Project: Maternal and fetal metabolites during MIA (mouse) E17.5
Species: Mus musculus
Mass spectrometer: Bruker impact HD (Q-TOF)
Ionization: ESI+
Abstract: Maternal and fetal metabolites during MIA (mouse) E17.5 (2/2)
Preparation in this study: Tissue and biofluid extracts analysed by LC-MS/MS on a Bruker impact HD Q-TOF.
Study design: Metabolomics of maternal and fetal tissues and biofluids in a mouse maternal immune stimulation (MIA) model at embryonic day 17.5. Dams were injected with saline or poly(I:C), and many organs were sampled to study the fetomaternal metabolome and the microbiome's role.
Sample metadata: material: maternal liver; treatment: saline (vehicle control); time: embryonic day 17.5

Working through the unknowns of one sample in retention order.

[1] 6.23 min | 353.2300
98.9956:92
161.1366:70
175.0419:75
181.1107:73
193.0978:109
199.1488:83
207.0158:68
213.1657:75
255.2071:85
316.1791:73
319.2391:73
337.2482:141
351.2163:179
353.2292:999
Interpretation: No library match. No confident formula.

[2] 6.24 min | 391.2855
133.1021:102 <C10H13+>
145.1024:113
147.1158:134
159.1172:394 <C12H15+>
161.1334:102 <C12H17+>
173.1323:131 <C13H17+>
207.1385:81 <C13H19O2+>
213.1635:92 <C16H21+>
337.2546:212 <C24H33O+>
355.2650:999 <C24H35O2+>
356.2689:201
373.2756:883 <C24H37O3+>
374.2804:192
391.2861:577 <C24H39O4+ precursor>
Interpretation: [M+H-H2O]+ of C24H40O5; a weak lead is cholic acid, CC(CCC(=O)O)C1CCC2C3C(O)CC4CC(O)CCC4(C)C3CC(O)C12C or something close to it.
Candidates, with the chance of each: 3beta-Hydroxy-11-oxo-5beta-cholan-24-oic Acid, CC(CCC(=O)O)C1CCC2C3CCC4CC(O)CCC4(C)C3C(=O)CC12C as [M+H]+ (6%); cholic acid, CC(CCC(=O)O)C1CCC2C3C(O)CC4CC(O)CCC4(C)C3CC(O)C12C as [M+H-H2O]+ (4%); 3a,7k-chenodeoxy-cholic-acid, CC(CCC(=O)O)C1CCC2C3C(=O)CC4CC(O)CCC4(C)C3CCC12C as [M+H]+ (4%); other (86%)

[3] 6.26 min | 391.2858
109.1002:92
119.0862:92 <C9H11+>
145.0970:100
147.1200:128
159.1196:152
173.1311:107
199.1489:127 <C15H19+>
319.2433:104 <C24H31+>
337.2523:170 <C24H33O+>
355.2642:848 <C24H35O2+>
356.2747:155
373.2753:999 <C24H37O3+>
374.2755:121
391.2841:699 <C24H39O4+ precursor>
Interpretation: [M+H]+ of C24H38O4; a weak lead is 3a,7k-chenodeoxy-cholic-acid, CC(CCC(=O)O)C1CCC2C3C(=O)CC4CC(O)CCC4(C)C3CCC12C or something close to it.
Candidates, with the chance of each: 3a,7k-chenodeoxy-cholic-acid, CC(CCC(=O)O)C1CCC2C3C(=O)CC4CC(O)CCC4(C)C3CCC12C as [M+H]+ (20%); 3beta-Hydroxy-11-oxo-5beta-cholan-24-oic Acid, CC(CCC(=O)O)C1CCC2C3CCC4CC(O)CCC4(C)C3C(=O)CC12C as [M+H]+ (9%); CC(CCC(=O)O)C1CCC2C3CC(=O)C4CC(O)CCC4(C)C3CCC12C as [M+H]+ (8%); 6a,12a-Dihydroxylithocholic acid, CC(CCC(=O)O)C1CCC2C3CC(O)C4CC(O)CCC4(C)C3CC(O)C12C as [M+H-H2O]+ (5%); CC(CCC(=O)O)C1CCC2C3CCC4CCCCC4(C)C3C(=O)C(O)C12C as [M+H]+ (3%); other (55%)

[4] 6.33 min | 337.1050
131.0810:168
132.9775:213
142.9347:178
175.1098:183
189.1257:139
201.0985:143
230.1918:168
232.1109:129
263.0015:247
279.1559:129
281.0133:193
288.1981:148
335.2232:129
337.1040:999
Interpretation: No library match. No confident formula. By mass alone: 131.0810 C5H11N2O2+.

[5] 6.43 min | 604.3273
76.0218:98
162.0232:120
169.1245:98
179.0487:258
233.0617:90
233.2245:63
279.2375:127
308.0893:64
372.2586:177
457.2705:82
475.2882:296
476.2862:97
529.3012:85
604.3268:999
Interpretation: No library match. No confident formula.

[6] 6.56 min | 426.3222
133.1032:40
199.1487:74 <C15H19+>
213.1646:80 <C16H21+>
227.1817:44
245.1572:65
254.2062:38
337.2539:60 <C24H33O+>
355.2652:999 <C24H35O2+>
356.2680:246
373.2760:551 <C24H37O3+>
374.2771:59
391.2822:54
411.2252:42
426.3210:185 <C24H44NO5+ precursor>
Interpretation: Likely cholic acid, CC(CCC(=O)O)C1CCC2C3C(O)CC4CC(O)CCC4(C)C3CC(O)C12C or a close isomer (C24H40O5, [M+NH4]+). This scan alone may not settle the call.
Candidates for C24H40O5 [M+NH4]+, with the chance of each: cholic acid, CC(CCC(=O)O)C1CCC2C3C(O)CC4CC(O)CCC4(C)C3CC(O)C12C (33%); Muricholic acid, CC(CCC(=O)O)C1CCC2C3C(O)C(O)C4CC(O)CCC4(C)C3CCC12C (14%); 1,3,12-Trihydroxycholan-24-oic acid, CC(CCC(=O)O)C1CCC2C3CCC4CC(O)CC(O)C4(C)C3CC(O)C12C (4%); avicholic acid, CC(CCC(=O)O)C1C(O)CC2C3C(O)CC4CC(O)CCC4(C)C3CCC21C (4%); 6a,12a-Dihydroxylithocholic acid, CC(CCC(=O)O)C1CCC2C3CC(O)C4CC(O)CCC4(C)C3CC(O)C12C (3%); other (42%)

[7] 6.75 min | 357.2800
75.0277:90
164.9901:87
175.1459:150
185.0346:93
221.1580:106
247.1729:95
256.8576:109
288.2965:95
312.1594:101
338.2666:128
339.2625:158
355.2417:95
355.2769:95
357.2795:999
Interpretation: Ion formula C24H37O2+; adduct and structure open. This scan alone may not settle the call.

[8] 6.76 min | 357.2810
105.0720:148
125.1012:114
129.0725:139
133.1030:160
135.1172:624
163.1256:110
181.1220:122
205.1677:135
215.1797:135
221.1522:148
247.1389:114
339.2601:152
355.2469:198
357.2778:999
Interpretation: Ion formula C24H37O2+; adduct and structure open. This scan alone may not settle the call.

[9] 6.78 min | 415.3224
105.0686:118
141.0903:114 <C8H13O2+>
143.0878:95
147.1207:89
159.1190:83
161.1334:144 <C12H17+>
213.1626:93
219.1749:80 <C15H23O+>
253.1963:87 <C19H25+>
254.2028:161 <C19H26+•>
255.2097:252
397.3107:999 <C27H41O2+>
398.3183:377 <C27H42O2+•>
415.3235:277 <C27H43O3+ precursor>
Interpretation: C27H43O3+; most likely C27H42O3 as [M+H]+. No structure assigned. Class: Steroids and steroid derivatives.

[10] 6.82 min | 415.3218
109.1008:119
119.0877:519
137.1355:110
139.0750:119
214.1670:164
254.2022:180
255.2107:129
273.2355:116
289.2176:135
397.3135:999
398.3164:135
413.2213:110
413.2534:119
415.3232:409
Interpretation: C27H43O3+; most likely C27H42O3 as [M+H]+. No structure assigned.

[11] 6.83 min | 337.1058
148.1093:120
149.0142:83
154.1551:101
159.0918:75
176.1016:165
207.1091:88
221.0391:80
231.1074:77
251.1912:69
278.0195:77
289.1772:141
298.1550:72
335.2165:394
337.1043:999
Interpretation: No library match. No confident formula. By mass alone: 159.0918 C10H11N2+. Possible markers: 159.0918 (tryptophan immonium).

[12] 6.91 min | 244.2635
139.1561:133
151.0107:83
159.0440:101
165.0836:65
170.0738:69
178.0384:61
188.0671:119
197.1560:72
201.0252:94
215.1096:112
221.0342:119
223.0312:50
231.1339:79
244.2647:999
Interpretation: Ion formula probably C15H34NO+. This scan alone may not settle the call.

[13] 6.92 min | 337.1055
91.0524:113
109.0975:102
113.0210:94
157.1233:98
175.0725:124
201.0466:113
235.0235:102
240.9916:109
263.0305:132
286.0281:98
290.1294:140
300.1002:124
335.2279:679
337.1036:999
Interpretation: Ion formula probably C18H18NaO5+.

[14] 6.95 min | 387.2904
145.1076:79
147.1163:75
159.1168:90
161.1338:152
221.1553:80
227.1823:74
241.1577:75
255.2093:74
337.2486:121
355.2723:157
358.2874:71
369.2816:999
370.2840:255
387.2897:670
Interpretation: Ion formula C25H39O3+; adduct and structure open.

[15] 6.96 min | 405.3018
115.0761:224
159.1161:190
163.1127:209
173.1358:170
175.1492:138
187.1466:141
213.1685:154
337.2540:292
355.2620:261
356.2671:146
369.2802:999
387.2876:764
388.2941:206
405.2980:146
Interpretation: C25H41O4+; most likely C25H40O4 as [M+H]+. No structure assigned.

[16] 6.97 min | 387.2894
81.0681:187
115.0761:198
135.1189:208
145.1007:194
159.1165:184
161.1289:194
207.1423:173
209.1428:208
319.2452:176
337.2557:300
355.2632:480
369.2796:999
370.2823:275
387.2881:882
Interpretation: Ion formula C25H39O3+; adduct and structure open.

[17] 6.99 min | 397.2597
107.0486:78 <C7H7O+>
119.0722:82
149.0591:248 <C9H9O2+>
150.0629:95
163.1128:436 <C11H15O+>
164.1148:74
219.1744:209 <C15H23O+>
267.1236:999 <C14H19O5+>
268.1257:106
269.1237:59
285.1334:992 <C14H21O6+>
323.1878:325
341.1989:437
342.2017:108
Interpretation: [M+H]+ of C22H36O6; best candidate, uncertain: CC(C)(C)c1cc(CCC(=O)OCC(CO)(CO)CO)cc(C(C)(C)C)c1O. This scan alone may not settle the call.
Candidates for C22H36O6 [M+H]+, with the chance of each: CC(C)(C)c1cc(CCC(=O)OCC(CO)(CO)CO)cc(C(C)(C)C)c1O (54%); 3,4-dibutoxy-2-heptyl-5,6-dihydroxybenzoic acid, CCCCCCCc1c(OCCCC)c(OCCCC)c(O)c(O)c1C(=O)O (9%); other (37%)

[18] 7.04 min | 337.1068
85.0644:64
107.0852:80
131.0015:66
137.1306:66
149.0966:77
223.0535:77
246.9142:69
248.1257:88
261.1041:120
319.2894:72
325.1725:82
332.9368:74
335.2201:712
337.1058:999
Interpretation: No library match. No confident formula. By mass alone: 149.0966 C10H13O+, 107.0852 C8H11+.

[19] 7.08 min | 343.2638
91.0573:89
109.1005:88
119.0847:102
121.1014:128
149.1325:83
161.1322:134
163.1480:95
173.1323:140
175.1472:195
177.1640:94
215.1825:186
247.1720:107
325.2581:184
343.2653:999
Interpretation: Ion formula C23H35O2+; adduct and structure open.

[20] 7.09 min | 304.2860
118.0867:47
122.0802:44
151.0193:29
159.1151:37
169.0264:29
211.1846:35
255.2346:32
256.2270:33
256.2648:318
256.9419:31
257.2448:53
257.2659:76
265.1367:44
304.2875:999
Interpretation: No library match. Tentative formulas, best first: C17H38NO3+, score 0.56. The first would be C17H37NO3 as [M+H]+. Under C17H38NO3+: fragment formulas: 256.2648 C16H34NO+, 256.2270 C15H30NO2+, 118.0867 C5H12NO2+.

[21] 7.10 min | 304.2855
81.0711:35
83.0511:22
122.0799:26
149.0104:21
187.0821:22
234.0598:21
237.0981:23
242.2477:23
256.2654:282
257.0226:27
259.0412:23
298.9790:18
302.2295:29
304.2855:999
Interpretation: Ion formula probably C17H38NO3+.

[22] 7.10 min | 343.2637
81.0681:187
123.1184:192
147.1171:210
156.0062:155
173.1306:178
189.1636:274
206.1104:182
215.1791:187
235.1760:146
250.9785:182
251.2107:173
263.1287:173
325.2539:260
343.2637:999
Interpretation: Ion formula C23H35O2+; adduct and structure open. Some main peaks are unassigned, so the spectrum may be mixed.

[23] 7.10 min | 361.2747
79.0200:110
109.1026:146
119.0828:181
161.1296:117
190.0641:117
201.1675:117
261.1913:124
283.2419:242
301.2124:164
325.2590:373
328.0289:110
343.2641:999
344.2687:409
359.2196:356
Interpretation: Ion formula C23H37O3+; adduct and structure open.

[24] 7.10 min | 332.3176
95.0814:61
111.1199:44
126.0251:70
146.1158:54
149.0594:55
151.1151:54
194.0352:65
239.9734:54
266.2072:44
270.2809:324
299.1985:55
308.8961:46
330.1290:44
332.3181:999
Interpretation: Ion formula probably C19H42NO3+.

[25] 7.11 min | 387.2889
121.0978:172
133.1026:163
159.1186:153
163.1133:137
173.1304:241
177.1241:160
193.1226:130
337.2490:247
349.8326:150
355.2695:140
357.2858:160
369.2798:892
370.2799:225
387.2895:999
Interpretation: Ion formula C25H39O3+; adduct and structure open. This scan alone may not settle the call.

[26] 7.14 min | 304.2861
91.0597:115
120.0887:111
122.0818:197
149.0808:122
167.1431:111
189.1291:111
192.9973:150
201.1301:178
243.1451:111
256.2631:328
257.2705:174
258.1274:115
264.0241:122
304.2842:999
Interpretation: Ion formula probably C17H38NO3+.

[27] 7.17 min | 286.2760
100.0735:72
103.0346:64
113.1008:70
161.1305:70
166.8960:54
172.9484:50
174.9611:54
215.0856:68
239.1095:62
240.1141:62
262.1569:62
268.2637:999 <C17H34NO+>
269.2730:130
286.2733:603 <C17H36NO2+ precursor>
Interpretation: Ion formula probably C17H36NO2+.

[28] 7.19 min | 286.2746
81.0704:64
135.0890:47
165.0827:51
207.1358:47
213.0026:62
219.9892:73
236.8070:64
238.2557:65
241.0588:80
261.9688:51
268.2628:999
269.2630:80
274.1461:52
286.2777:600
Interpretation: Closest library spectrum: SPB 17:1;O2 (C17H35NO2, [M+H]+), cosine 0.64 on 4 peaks; too weak to name it. Tentative formulas, best first: C17H36NO2+, score 0.62. The first would be C17H35NO2 as [M+H]+. Under C17H36NO2+: assigned ions: 268.2628 C17H34NO+, 81.0704 C6H9+. Mass differences fit H2O to 268.2628.

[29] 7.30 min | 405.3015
115.0760:92 <C6H11O2+>
145.1018:56 <C11H13+>
147.1165:67 <C11H15+>
157.1029:59
159.1175:90 <C12H15+>
173.1357:60
199.1459:79
337.2539:103 <C24H33O+>
355.2672:90
369.2812:739 <C25H37O2+>
370.2773:157
387.2892:999 <C25H39O3+>
388.2929:188
405.3021:619 <C25H41O4+ precursor>
Interpretation: [M+H]+ of C25H40O4; a weak lead is COC(=O)CCC(C)C1CCC2C3CC(=O)C4CC(O)CCC4(C)C3CCC12C or something close to it.
